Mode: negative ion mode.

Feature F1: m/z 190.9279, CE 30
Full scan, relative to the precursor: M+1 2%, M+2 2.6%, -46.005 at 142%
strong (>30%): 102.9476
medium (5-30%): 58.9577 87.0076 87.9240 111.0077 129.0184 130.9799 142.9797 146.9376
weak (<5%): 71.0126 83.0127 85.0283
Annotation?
Likely inorganic or metal-containing ion. Confidence 0.80. RT 108 s.

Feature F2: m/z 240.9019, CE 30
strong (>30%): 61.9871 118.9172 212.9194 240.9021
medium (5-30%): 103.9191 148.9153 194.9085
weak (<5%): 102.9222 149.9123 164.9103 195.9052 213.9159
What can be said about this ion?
Likely inorganic or metal-containing ion. Confidence 0.80. RT 130 s.

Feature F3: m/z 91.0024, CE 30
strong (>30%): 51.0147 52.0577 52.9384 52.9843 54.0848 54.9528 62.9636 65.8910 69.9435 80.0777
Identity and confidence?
Likely inorganic or metal-containing ion. Confidence 0.65. RT 146 s.

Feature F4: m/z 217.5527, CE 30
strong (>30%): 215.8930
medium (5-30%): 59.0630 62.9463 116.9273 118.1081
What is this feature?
Likely inorganic or metal-containing ion. Confidence 0.65. RT 149 s.

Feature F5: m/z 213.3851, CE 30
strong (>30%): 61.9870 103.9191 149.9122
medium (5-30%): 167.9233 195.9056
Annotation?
Likely inorganic or metal-containing ion. Confidence 0.80. RT 191 s.

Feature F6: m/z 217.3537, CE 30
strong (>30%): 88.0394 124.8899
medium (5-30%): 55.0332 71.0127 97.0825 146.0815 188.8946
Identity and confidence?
Not annotated. RT 205 s.

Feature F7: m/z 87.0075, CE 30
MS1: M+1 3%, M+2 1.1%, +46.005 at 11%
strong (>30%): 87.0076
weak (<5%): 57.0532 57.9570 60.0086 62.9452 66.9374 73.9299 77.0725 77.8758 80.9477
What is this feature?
Likely inorganic or metal-containing ion. Confidence 0.65. RT 221 s.

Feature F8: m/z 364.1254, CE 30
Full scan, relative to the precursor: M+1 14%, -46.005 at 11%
strong (>30%): 156.0658 [C7H10NO3-]
medium (5-30%): 114.0550 [C5H8NO2-]
Best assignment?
Ion formula C14H22NO10-; adduct and structure open. Confidence 0.96. RT 309 s.

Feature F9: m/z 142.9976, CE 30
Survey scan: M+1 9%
strong (>30%): 124.9871 142.9978 [C5H3O5- (precursor)]
medium (5-30%): 71.0126 [C3H3O2- (C2O3 lost)] 74.5452
What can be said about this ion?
Best ion formula, uncertain: C5H3O5-. This scan alone may not settle the call. Confidence 0.90. RT 393 s.

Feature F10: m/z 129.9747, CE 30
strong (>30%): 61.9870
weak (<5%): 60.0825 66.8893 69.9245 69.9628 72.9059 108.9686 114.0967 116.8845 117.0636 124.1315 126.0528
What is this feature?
Likely inorganic or metal-containing ion. Confidence 0.65. RT 453 s.

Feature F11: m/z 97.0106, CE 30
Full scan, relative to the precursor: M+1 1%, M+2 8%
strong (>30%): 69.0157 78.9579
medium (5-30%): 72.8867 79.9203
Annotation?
Likely inorganic or metal-containing ion. Confidence 0.65. RT 462 s.

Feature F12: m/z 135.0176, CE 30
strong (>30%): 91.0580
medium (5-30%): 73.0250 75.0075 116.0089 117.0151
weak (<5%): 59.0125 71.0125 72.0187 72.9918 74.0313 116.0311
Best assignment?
Best ion formula, uncertain: C4H4N2NaO2-. This ion alone may not settle the call. Some main peaks are unassigned, so the spectrum may be mixed. The spectrum may be mixed. RT 549 s.

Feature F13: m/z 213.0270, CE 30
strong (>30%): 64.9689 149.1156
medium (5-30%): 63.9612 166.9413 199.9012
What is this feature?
Likely inorganic or metal-containing ion. Confidence 0.65. RT 594 s.

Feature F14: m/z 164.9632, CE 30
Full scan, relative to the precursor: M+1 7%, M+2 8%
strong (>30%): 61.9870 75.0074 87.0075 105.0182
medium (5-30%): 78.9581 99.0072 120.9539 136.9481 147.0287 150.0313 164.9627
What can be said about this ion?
No annotation. RT 601 s.

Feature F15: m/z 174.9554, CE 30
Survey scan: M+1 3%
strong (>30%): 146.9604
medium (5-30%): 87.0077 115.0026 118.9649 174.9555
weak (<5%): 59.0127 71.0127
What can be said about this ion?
Likely inorganic or metal-containing ion. Confidence 0.80. RT 791 s.

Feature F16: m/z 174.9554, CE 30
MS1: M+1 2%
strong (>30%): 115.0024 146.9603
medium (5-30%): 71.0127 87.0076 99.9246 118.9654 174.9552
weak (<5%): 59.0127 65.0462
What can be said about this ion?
Likely inorganic or metal-containing ion. Confidence 0.80. RT 813 s.

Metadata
Source: Arabidopsis thaliana
Acquired on: Thermo Q Exactive HF hybrid Orbitrap
Sample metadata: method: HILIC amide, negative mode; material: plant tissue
Title: Arabidopsis Nit1 knockout metabolomics
